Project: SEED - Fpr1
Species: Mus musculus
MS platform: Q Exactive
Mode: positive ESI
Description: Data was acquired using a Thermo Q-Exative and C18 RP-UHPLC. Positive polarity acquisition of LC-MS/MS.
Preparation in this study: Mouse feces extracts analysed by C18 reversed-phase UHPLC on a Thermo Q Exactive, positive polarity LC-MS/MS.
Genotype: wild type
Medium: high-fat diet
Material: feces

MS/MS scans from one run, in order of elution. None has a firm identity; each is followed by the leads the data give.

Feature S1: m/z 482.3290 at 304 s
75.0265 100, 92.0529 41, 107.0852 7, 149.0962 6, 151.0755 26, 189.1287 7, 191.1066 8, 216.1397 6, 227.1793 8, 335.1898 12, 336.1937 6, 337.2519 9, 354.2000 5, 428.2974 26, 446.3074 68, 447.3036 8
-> Ion C27H48NO4S+, likely [M+H]+ of C27H47NO4S; structure open. Class: Steroids and steroid derivatives.
Possible structures for C27H47NO4S [M+H]+ (probability): CSCCNC(=O)CCC(C)C1CCC2C3C(O)C(O)C4CC(O)CCC4(C)C3CCC12C, p=0.45; CSCCNC(=O)CCC(C)C1CCC2C3C(O)CC4CC(O)CCC4(C)C3CC(O)C12C, p=0.21; something else, p=0.34
Peaks: 75.0265 = C3H7S+; 92.0529 = C3H10NS+; 107.0852 = C8H11+; 149.0962 = C10H13O+; 151.0755 = C9H11O2+; 191.1066 = C12H15O2+; 227.1793 = C17H23+; 337.2519 = C24H33O+; 428.2974 = C27H42NOS+ (3 H2O lost); 446.3074 = C27H44NO2S+ (2 H2O lost)

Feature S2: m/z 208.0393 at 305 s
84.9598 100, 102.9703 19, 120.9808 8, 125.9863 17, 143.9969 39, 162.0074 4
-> Likely calcium adduct ion: CaC7H10N3O2+.

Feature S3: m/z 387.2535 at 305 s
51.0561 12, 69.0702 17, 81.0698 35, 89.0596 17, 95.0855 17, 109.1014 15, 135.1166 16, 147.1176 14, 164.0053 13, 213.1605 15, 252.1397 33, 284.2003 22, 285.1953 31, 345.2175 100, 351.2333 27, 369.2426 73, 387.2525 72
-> Best ion formula, uncertain: C24H35O4+.
Peaks: 69.0702 = C5H9+; 81.0698 = C6H9+; 95.0855 = C7H11+; 109.1014 = C8H13+; 135.1166 = C10H15+; 147.1176 = C11H15+; 351.2333 = C24H31O2+ (2 H2O lost); 369.2426 = C24H33O3+ (H2O lost); 387.2525 = C24H35O4+ precursor

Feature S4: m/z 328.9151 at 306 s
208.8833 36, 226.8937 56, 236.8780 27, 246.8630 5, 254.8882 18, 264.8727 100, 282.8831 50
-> Likely inorganic or metal-containing ion.

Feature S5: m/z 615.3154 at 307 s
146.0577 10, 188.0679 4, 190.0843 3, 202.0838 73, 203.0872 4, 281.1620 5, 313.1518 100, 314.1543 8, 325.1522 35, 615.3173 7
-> [M+Na]+ of C33H44N4O6, probably Urobilinogen, CCC1=C(C)C(Cc2[nH]c(Cc3[nH]c(CC4NC(=O)C(C)=C4CC)c(C)c3CCC(=O)O)c(CCC(=O)O)c2C)NC1=O. Class: Tetrapyrroles and derivatives.
Possible structures for C33H44N4O6 [M+Na]+ (probability): Urobilinogen, CCC1=C(C)C(Cc2[nH]c(Cc3[nH]c(CC4NC(=O)C(C)=C4CC)c(C)c3CCC(=O)O)c(CCC(=O)O)c2C)NC1=O, p=0.74; CCC1=C(C)C(Cc2[nH]c(Cc3[nH]c(CC4NC(=O)C(CC)=C4C)c(C)c3CCC(=O)O)c(CCC(=O)O)c2C)NC1=O, p=0.08; something else, p=0.18
Peaks: 146.0577 = C7H9NNaO+; 202.0838 = C10H13NNaO2+; 325.1522 = C17H22N2NaO3+; 615.3173 = C33H44N4NaO6+ precursor

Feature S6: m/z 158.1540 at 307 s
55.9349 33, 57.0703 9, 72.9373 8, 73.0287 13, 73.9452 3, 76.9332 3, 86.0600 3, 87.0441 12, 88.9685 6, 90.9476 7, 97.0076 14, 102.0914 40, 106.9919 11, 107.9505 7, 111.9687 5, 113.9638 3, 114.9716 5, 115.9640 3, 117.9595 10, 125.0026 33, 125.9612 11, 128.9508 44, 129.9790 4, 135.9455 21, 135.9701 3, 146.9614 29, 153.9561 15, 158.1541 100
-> Ion C9H20NO+, likely [M+H]+ of C9H19NO; structure open. Some main peaks are unassigned, so the spectrum may be mixed.

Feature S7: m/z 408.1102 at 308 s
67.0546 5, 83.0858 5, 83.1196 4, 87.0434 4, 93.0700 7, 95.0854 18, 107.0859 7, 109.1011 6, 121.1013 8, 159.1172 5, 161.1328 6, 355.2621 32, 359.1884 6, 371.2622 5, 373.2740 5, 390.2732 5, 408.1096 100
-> Ion C18H19N5NaO3S+, likely [M+Na]+ of C18H19N5O3S; structure open. Class: Benzene and substituted derivatives. Another ion of the same compound would help confirm this.
Peaks: 67.0546 = C5H7+; 83.0858 = C6H11+; 87.0434 = C4H7O2+; 93.0700 = C7H9+; 95.0854 = C7H11+; 107.0859 = C8H11+; 109.1011 = C8H13+; 121.1013 = C9H13+; 159.1172 = C12H15+; 161.1328 = C12H17+; 408.1096 = C18H19N5NaO3S+ precursor

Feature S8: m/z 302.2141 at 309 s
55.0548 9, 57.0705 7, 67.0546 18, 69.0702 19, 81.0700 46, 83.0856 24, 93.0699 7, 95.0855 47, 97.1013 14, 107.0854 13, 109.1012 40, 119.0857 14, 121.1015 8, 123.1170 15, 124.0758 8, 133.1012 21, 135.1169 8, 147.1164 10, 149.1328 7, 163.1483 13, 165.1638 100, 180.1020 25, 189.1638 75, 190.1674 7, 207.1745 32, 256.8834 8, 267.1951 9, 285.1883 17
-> Best ion formula, uncertain: C16H32NO2S+. A better scan would help confirm this.
Peaks: 55.0548 = C4H7+; 57.0705 = C4H9+; 67.0546 = C5H7+; 69.0702 = C5H9+; 81.0700 = C6H9+; 83.0856 = C6H11+; 93.0699 = C7H9+; 95.0855 = C7H11+; 97.1013 = C7H13+; 107.0854 = C8H11+; 109.1012 = C8H13+; 119.0857 = C9H11+; 121.1015 = C9H13+; 123.1170 = C9H15+; 124.0758 = C7H10NO+; 133.1012 = C10H13+; 135.1169 = C10H15+; 147.1164 = C11H15+; 149.1328 = C11H17+; 163.1483 = C12H19+; 165.1638 = C12H21+; 189.1638 = C14H21+; 207.1745 = C14H23O+ (C2H9NOS lost); 285.1883 = C16H29O2S+ (NH3 lost)

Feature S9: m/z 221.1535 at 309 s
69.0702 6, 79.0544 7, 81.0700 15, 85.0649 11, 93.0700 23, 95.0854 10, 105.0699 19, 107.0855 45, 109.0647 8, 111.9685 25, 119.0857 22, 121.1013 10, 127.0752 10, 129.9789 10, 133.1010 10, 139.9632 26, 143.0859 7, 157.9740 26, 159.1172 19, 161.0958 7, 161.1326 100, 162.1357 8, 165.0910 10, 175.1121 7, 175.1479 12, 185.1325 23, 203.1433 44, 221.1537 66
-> Ion C14H21O2+, likely [M+H]+ of C14H20O2; structure open.
Peaks: 69.0702 = C5H9+; 79.0544 = C6H7+; 81.0700 = C6H9+; 85.0649 = C5H9O+; 93.0700 = C7H9+; 95.0854 = C7H11+; 105.0699 = C8H9+; 107.0855 = C8H11+; 109.0647 = C7H9O+; 119.0857 = C9H11+; 121.1013 = C9H13+; 127.0752 = C7H11O2+ (C7H10 lost); 133.1010 = C10H13+ (C4H8O2 lost); 143.0859 = C11H11+ (C3H10O2 lost); 159.1172 = C12H15+ (C2H6O2 lost); 161.0958 = C11H13O+ (C3H8O lost); 161.1326 = C12H17+ (C2H4O2 lost); 165.0910 = C10H13O2+ (C4H8 lost); 175.1121 = C12H15O+ (C2H6O lost); 175.1479 = C13H19+ (CH2O2 lost); 185.1325 = C14H17+ (2 H2O lost); 203.1433 = C14H19O+ (H2O lost); 221.1537 = C14H21O2+ precursor

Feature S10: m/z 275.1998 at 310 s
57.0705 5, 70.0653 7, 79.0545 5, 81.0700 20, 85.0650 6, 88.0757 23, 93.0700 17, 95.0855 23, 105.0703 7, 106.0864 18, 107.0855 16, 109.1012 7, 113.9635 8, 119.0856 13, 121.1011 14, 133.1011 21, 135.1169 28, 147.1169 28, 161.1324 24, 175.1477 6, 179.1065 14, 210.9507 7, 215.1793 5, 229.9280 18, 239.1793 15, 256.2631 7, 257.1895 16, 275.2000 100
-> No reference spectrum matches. No confident formula. Mass differences fit H2O to 257.1895, 2 H2O to 239.1793, C2H4O2 to 215.1793. Small ions: 161.1324 C12H17+, 147.1169 C11H15+, 135.1169 C10H15+, 133.1011 C10H13+, 121.1011 C9H13+, 119.0856 C9H11+, 109.1012 C8H13+, 107.0855 C8H11+, 105.0703 C8H9+, 95.0855 C7H11+, 93.0700 C7H9+, 85.0650 C5H9O+, 81.0700 C6H9+, 79.0545 C6H7+, 70.0653 C4H8N+, 57.0705 C4H9+. Possible markers: 70.0653 (proline immonium).

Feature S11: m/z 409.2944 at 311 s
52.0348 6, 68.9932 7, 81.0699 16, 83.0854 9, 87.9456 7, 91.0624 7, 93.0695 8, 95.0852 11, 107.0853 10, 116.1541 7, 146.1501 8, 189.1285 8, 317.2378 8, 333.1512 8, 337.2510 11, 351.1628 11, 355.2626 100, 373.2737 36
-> Ion C24H41O5+, likely [M+H]+ of C24H40O5; structure open. Class: Steroids and steroid derivatives.
Possible structures for C24H40O5 [M+H]+ (probability): Muricholic acid, CC(CCC(=O)O)C1CCC2C3C(O)C(O)C4CC(O)CCC4(C)C3CCC12C, p=0.09; cholic acid, CC(CCC(=O)O)C1CCC2C3C(O)CC4CC(O)CCC4(C)C3CC(O)C12C, p=0.06; CC(CCC(=O)O)C1CC(O)C2C3CCC4CC(O)CCC4(C)C3C(O)CC12C, p=0.05; 1beta,3alpha,7alpha-Trihydroxy-5beta-cholan-24-oic Acid, CC(CCC(=O)O)C1CCC2C3C(O)CC4CC(O)CC(O)C4(C)C3CCC12C, p=0.04; something else, p=0.76
Peaks: 81.0699 = C6H9+; 83.0854 = C6H11+; 93.0695 = C7H9+; 95.0852 = C7H11+; 107.0853 = C8H11+; 355.2626 = C24H35O2+ (3 H2O lost); 373.2737 = C24H37O3+ (2 H2O lost)

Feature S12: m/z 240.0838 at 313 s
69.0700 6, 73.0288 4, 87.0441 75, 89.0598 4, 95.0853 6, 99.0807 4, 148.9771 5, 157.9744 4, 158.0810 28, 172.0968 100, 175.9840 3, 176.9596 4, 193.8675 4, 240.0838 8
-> Best ion formula, uncertain: C9H15NNaO5+. Another ion of the same compound would help confirm this.
Peaks: 69.0700 = C5H9+; 73.0288 = C3H5O2+; 87.0441 = C4H7O2+; 95.0853 = C7H11+; 158.0810 = C7H12NO3+ (C2H3NaO2 lost); 172.0968 = C8H14NO3+ (CHNaO2 lost); 240.0838 = C9H15NNaO5+ precursor

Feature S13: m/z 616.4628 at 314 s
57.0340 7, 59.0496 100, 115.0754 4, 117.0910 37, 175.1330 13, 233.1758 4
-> [M+NH4]+ of C30H62O11, probably PPG (10), CC(O)COC(C)COC(C)COC(C)COC(C)COC(C)COC(C)COC(C)COC(C)COC(C)CO. Class: Organooxygen compounds.
Possible structures for C30H62O11 [M+NH4]+ (probability): PPG (10), CC(O)COC(C)COC(C)COC(C)COC(C)COC(C)COC(C)COC(C)COC(C)COC(C)CO, p=0.81; CC(O)COC(C)COC(C)COC(C)COC(C)COCC(C)OCC(C)OCC(C)OCC(C)OCC(C)O, p=0.06; something else, p=0.13
Peaks: 57.0340 = C3H5O+; 59.0496 = C3H7O+; 117.0910 = C6H13O2+; 175.1330 = C9H19O3+; 233.1758 = C12H25O4+

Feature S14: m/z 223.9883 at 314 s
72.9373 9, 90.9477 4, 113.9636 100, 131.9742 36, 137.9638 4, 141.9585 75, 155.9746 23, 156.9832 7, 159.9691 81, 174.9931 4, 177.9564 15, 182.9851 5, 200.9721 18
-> Likely inorganic or metal-containing ion.

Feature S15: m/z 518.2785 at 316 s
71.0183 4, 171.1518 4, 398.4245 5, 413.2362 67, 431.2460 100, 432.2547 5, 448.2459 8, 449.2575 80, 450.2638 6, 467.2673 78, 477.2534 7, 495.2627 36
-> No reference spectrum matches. Ranked ion formulas (unconfirmed): C25H44NO8S+ 0.37.

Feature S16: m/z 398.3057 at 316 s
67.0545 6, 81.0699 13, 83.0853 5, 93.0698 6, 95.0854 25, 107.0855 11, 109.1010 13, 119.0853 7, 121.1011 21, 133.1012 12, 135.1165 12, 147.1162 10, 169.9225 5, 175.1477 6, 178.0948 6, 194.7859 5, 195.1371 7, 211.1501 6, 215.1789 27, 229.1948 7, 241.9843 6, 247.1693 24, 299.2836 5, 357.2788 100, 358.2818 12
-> Best ion formula, uncertain: C26H40NO2+.
Possible structures for C26H43NO4 [M+H-2H2O]+ (probability): CC(=O)NC1CC2CC(O)CCC2(C)C2CCC3(C)C(C(C)CCC(=O)O)CCC3C12, p=0.10; CC(=O)NC1CCC2(C)C(C1)CC(O)C1C2CCC2(C)C(C(C)CCC(=O)O)CCC12 (in silico), p=0.07; something else, p=0.83
Peaks: 67.0545 = C5H7+; 81.0699 = C6H9+; 83.0853 = C6H11+; 93.0698 = C7H9+; 95.0854 = C7H11+; 107.0855 = C8H11+; 109.1010 = C8H13+; 119.0853 = C9H11+; 121.1011 = C9H13+; 133.1012 = C10H13+; 135.1165 = C10H15+; 147.1162 = C11H15+; 175.1477 = C13H19+; 195.1371 = C12H19O2+; 215.1789 = C16H23+; 229.1948 = C17H25+; 247.1693 = C16H23O2+; 357.2788 = C24H37O2+ (C2H3N lost)

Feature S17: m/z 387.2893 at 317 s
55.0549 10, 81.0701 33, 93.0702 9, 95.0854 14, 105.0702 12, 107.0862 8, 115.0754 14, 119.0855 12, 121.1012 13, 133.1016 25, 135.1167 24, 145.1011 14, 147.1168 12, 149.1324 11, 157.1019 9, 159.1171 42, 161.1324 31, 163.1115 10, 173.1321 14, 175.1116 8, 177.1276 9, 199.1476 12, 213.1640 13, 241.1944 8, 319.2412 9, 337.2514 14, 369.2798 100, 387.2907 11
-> [M+H-2H2O]+ of C25H42O5; probably COC(=O)CCC(C)C1CCC2C3C(O)C(O)C4CC(O)CCC4(C)C3CCC12C or a near isomer. Class: Steroids and steroid derivatives.
Possible structures (probability): COC(=O)CCC(C)C1CCC2C3C(O)C(O)C4CC(O)CCC4(C)C3CCC12C as [M+H-2H2O]+, p=0.22; COC(=O)CCC(C)C1CCC2C3C(O)CC4(O)CC(O)CCC4(C)C3CCC12C as [M+H-2H2O]+, p=0.08; COC(=O)CCC(C)C1CCC2C3CC(=O)C4CC(O)CCC4(C)C3CCC12C as [M+H-H2O]+, p=0.04; something else, p=0.66
Peaks: 55.0549 = C4H7+; 81.0701 = C6H9+; 93.0702 = C7H9+; 95.0854 = C7H11+; 105.0702 = C8H9+; 107.0862 = C8H11+; 115.0754 = C6H11O2+; 119.0855 = C9H11+; 121.1012 = C9H13+; 133.1016 = C10H13+; 135.1167 = C10H15+; 145.1011 = C11H13+; 147.1168 = C11H15+; 149.1324 = C11H17+; 157.1019 = C12H13+; 159.1171 = C12H15+; 161.1324 = C12H17+; 163.1115 = C11H15O+; 173.1321 = C13H17+; 175.1116 = C12H15O+; 177.1276 = C12H17O+; 199.1476 = C15H19+; 213.1640 = C16H21+; 241.1944 = C18H25+; 319.2412 = C24H31+ (CH8O3 lost); 337.2514 = C24H33O+ (CH6O2 lost); 369.2798 = C25H37O2+ (H2O lost); 387.2907 = C25H39O3+ precursor

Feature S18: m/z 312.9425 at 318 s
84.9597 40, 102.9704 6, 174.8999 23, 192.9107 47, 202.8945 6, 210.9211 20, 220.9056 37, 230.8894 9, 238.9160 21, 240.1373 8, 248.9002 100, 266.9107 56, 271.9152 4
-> Likely inorganic or metal-containing ion.

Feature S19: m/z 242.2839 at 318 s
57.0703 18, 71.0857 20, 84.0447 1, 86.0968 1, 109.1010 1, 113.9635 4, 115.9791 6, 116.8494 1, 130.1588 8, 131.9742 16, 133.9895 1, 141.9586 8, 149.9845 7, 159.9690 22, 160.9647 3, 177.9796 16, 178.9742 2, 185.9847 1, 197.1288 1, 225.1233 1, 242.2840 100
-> The ion is C16H36N+.
